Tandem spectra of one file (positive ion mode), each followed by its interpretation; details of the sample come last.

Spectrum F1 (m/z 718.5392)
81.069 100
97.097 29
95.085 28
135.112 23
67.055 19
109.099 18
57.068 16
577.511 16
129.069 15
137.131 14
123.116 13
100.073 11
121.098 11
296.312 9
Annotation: Mass differences fit C2H8NO4P to 577.511. C39H77NO8P+; most likely C39H76NO8P as [M+H]+. No structure assigned. Likely class: Glycerophospholipids. Estimated probability 0.90. RT = 1633 s

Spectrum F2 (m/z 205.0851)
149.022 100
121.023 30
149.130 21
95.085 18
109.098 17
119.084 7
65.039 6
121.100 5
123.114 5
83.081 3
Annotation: Mass differences fit C4H8 to 149.022. C12H13O3+; most likely C12H12O3 as [M+H]+. No structure assigned. Estimated probability 0.79. RT = 1632 s

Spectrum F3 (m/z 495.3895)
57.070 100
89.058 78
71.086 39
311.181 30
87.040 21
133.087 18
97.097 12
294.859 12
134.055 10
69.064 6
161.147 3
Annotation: C26H55O8+; most likely C26H54O8 as [M+H]+. No structure assigned. Estimated probability 0.86. RT = 1665 s.
Possible structures for C26H54O8 [M+H]+ (probability): Dodecylheptaglycol, CCCCCCCCCCCCOCCOCCOCCOCCOCCOCCOCCO (48%); not listed (52%)

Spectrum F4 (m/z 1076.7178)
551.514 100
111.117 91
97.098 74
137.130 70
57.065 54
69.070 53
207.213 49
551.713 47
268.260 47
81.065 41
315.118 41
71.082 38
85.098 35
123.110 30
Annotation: By mass alone: 111.117 C8H15+, 69.070 C5H9+. RT = 1672 s

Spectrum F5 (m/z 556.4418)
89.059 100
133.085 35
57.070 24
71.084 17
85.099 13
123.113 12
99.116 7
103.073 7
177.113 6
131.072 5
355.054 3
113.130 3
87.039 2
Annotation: [M+NH4]+ of C28H58O9; probably Octaethylene glycol monododecyl ether, CCCCCCCCCCCCOCCOCCOCCOCCOCCOCCOCCOCCO or a near isomer. Estimated probability 0.73. RT = 1659 s.
Possible structures for C28H58O9 [M+NH4]+ (probability): Octaethylene glycol monododecyl ether, CCCCCCCCCCCCOCCOCCOCCOCCOCCOCCOCCOCCO (73%); not listed (27%)

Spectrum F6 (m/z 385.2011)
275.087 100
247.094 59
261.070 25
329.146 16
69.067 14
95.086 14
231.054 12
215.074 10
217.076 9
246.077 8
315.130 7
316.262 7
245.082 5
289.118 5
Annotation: C23H29O5+; most likely C23H28O5 as [M+H]+. No structure assigned. This scan alone may not settle the call. Estimated probability 0.71. RT = 1678 s

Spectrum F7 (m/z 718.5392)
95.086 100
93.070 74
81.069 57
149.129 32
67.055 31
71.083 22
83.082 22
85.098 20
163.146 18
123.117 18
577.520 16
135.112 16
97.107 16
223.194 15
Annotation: Mass differences fit C2H8NO4P to 577.520. C39H77NO8P+; most likely C39H76NO8P as [M+H]+. No structure assigned. Estimated probability 0.98. RT = 1692 s

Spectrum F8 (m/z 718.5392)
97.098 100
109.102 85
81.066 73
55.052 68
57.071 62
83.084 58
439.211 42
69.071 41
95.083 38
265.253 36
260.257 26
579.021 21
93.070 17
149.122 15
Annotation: Composition C39H77NO8P+; not identified further. Likely class: Glycerophospholipids. Estimated probability 0.99. RT = 1639 s

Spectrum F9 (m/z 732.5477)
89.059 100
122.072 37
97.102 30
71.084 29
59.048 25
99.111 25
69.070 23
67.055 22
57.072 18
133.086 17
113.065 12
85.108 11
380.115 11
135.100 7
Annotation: [M+NH4]+ of C36H74O13; a weak lead is CCCCCCCCCCCCOCCOCCOCCOCCOCCOCCOCCOCCOCCOCCOCCOCCO or something close to it. Estimated probability 0.60. RT = 1652 s.
Possible structures for C36H74O13 [M+NH4]+ (probability): CCCCCCCCCCCCOCCOCCOCCOCCOCCOCCOCCOCCOCCOCCOCCOCCO (60%); not listed (40%)

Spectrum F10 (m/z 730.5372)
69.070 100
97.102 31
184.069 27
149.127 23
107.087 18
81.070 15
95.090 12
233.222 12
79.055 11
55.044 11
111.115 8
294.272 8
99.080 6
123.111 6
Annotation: C40H77NO8P+; most likely C40H76NO8P as [M+H]+. No structure assigned. Estimated probability 0.82. RT = 1736 s

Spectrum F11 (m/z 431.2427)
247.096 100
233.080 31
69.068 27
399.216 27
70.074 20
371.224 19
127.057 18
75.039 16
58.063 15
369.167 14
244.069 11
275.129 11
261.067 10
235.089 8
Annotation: Mass differences fit CH4O to 399.216. By mass alone: 69.068 C5H9+, 58.063 C3H8N+. RT = 1652 s

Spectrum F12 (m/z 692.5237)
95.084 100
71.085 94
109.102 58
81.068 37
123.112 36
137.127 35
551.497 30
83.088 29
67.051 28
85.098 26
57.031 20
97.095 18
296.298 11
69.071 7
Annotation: Mass differences fit C2H8NO4P to 551.497. Composition C37H75NO8P+; not identified further. This scan alone may not settle the call. Estimated probability 0.98. RT = 1655 s

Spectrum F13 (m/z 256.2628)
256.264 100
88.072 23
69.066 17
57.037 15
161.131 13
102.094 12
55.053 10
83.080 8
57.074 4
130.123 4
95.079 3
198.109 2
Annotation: Composition C16H34NO+; not identified further. RT = 1725 s

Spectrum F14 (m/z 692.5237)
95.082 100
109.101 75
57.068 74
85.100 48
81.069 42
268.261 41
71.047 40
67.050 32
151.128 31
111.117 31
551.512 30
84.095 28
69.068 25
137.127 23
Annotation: Composition C37H75NO8P+; not identified further. Estimated probability 0.97. RT = 1630 s

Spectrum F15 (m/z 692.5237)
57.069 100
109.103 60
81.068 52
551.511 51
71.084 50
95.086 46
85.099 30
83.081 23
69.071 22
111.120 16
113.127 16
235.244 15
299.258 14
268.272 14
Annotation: Probably PE 32:0, C37H74NO8P, as [M+H]+. This scan alone may not settle the call. Estimated probability 0.79. RT = 1727 s

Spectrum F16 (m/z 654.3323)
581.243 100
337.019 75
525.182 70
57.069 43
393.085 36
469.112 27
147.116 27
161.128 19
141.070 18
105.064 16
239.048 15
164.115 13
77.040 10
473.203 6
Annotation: Tentatively CC(C)(C)c1ccc(OP2(=O)OCC3(CO2)COP(=O)(Oc2ccc(C(C)(C)C)cc2C(C)(C)C)OC3)c(C(C)(C)C)c1 (C33H50O8P2, [M+NH4]+). Estimated probability 0.69. RT = 1708 s.
Possible structures for C33H50O8P2 [M+NH4]+ (probability): CC(C)(C)c1ccc(OP2(=O)OCC3(CO2)COP(=O)(Oc2ccc(C(C)(C)C)cc2C(C)(C)C)OC3)c(C(C)(C)C)c1 (69%); not listed (31%)

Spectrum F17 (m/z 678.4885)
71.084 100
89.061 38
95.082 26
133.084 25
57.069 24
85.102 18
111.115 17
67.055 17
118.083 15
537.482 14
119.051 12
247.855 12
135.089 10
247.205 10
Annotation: By mass alone: 111.115 C8H15+, 85.102 C6H13+, 71.084 C5H11+, 67.055 C5H7+, 57.069 C4H9+. RT = 1638 s

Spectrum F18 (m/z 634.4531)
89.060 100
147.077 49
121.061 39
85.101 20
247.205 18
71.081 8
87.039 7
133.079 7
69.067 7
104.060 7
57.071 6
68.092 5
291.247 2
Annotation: Tentatively Nonoxynol-9, CCCCCCCCCc1ccc(OCCOCCOCCOCCOCCOCCOCCOCCOCCO)cc1 (C33H60O10, [M+NH4]+). Likely class: Phenol ethers. Estimated probability 0.66. RT = 1640 s.
Possible structures for C33H60O10 [M+NH4]+ (probability): Nonoxynol-9, CCCCCCCCCc1ccc(OCCOCCOCCOCCOCCOCCOCCOCCOCCO)cc1 (66%); not listed (34%)

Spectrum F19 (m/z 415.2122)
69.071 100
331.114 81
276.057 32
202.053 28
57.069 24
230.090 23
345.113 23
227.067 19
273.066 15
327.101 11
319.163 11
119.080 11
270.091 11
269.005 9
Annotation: By mass alone: 69.071 C5H9+, 57.069 C4H9+. Tentative formulas, best first: C25H27N4O2+ (score 0.09, explains 75%). RT = 1658 s

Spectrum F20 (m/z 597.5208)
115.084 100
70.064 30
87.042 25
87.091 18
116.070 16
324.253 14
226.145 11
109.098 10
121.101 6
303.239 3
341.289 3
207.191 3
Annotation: Ion formula probably C35H69N2O5+. This scan alone may not settle the call. Estimated probability 0.69. RT = 1682 s.
Possible structures for C35H68N2O5 [M+H]+ (probability): 5-amino-2-(9-decanoyloxyicosanoylamino)pentanoic acid, CCCCCCCCCCCC(CCCCCCCC(=O)NC(CCCN)C(=O)O)OC(=O)CCCCCCCCC (22%); 5-amino-2-(9-undecanoyloxynonadecanoylamino)pentanoic acid, CCCCCCCCCCC(=O)OC(CCCCCCCCCC)CCCCCCCC(=O)NC(CCCN)C(=O)O (4%); CCCCCCCCCCCCCCCC(=O)OC(CCCCCC)CCCCCCC(=O)NC(CCCN)C(=O)O (4%); 5-amino-2-(9-dodecanoyloxyoctadecanoylamino)pentanoic acid, CCCCCCCCCCCC(=O)OC(CCCCCCCCC)CCCCCCCC(=O)NC(CCCN)C(=O)O (3%); 5-amino-2-(7-icosanoyloxydecanoylamino)pentanoic acid, CCCCCCCCCCCCCCCCCCCC(=O)OC(CCC)CCCCCC(=O)NC(CCCN)C(=O)O (3%); not listed (64%)

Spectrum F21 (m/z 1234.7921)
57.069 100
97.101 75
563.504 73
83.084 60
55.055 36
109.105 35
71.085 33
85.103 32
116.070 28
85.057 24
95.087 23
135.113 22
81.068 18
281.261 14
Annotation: By mass alone: 97.101 C7H13+, 83.084 C6H11+, 71.085 C5H11+, 57.069 C4H9+, 55.055 C4H7+. RT = 1709 s

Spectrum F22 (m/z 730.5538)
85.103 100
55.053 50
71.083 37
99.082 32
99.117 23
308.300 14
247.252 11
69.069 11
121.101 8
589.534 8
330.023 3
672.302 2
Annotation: By mass alone: 99.117 C7H15+, 71.083 C5H11+, 69.069 C5H9+, 55.053 C4H7+. RT = 1694 s

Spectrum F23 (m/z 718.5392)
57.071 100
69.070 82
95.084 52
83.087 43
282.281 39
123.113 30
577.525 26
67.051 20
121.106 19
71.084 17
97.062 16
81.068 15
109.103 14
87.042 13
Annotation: C39H77NO8P+; most likely C39H76NO8P as [M+H]+. No structure assigned. Estimated probability 0.97. RT = 1704 s

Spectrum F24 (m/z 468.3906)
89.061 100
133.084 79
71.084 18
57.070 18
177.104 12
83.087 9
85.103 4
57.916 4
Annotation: Composition C24H54NO7+; not identified further. This scan alone may not settle the call. Estimated probability 0.91. RT = 1663 s

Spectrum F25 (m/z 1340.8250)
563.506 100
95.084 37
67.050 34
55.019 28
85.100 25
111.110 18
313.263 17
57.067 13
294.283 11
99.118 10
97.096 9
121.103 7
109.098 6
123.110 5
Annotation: By mass alone: 85.100 C6H13+, 55.019 C3H3O+. RT = 1710 s

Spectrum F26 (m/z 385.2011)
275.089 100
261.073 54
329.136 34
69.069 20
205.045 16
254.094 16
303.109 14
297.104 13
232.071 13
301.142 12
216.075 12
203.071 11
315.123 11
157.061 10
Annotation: Mass differences fit C4H8 to 329.136. C23H29O5+; most likely C23H28O5 as [M+H]+. No structure assigned. Estimated probability 0.76. RT = 1666 s

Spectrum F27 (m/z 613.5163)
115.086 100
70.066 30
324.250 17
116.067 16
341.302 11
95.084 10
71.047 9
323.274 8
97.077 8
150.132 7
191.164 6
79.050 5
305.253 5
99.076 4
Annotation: C35H69N2O6+; most likely C35H68N2O6 as [M+H]+. No structure assigned. Likely class: Carboxylic acids and derivatives. Estimated probability 0.86. RT = 1732 s.
Possible structures for C35H68N2O6 [M+H]+ (probability): CCCCCCCCCCCCCC(O)CC(=O)OC(CCCCCCCCCCC)CC(=O)NC(CCCN)C(=O)O (in silico) (13%); CC(C)CCCCCCCCCCC(O)CC(=O)OC(CCCCCCCCC(C)C)CC(=O)NC(CCCN)C(=O)O (in silico) (7%); not listed (80%)

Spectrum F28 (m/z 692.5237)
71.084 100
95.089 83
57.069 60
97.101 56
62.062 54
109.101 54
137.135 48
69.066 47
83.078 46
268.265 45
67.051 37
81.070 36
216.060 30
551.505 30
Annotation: Mass differences fit C2H8NO4P to 551.505. C37H75NO8P+; most likely C37H74NO8P as [M+H]+. No structure assigned. This scan alone may not settle the call. Estimated probability 0.93. RT = 1690 s

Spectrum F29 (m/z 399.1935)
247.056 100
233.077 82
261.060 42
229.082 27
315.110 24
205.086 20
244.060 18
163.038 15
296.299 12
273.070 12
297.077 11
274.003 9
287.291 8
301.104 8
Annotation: Tentative formulas, best first: C22H27N2O5+ (score 0.13, explains 72%). RT = 1623 s

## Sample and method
Species: Streptomyces sp.
Instrument: 6530A Q-TOF LC/MS
Preparation in this study: Bacterial extracts at 300 ng/uL, 2 uL injection, reverse phase C18 LC, positive electrospray ionization on an Agilent 6530A Q-TOF.
Strain: KL118A
Latitude and longitude as deposited: 18.06 N, 89.48 W
Dataset: Mexican Actinobacterial Isolates
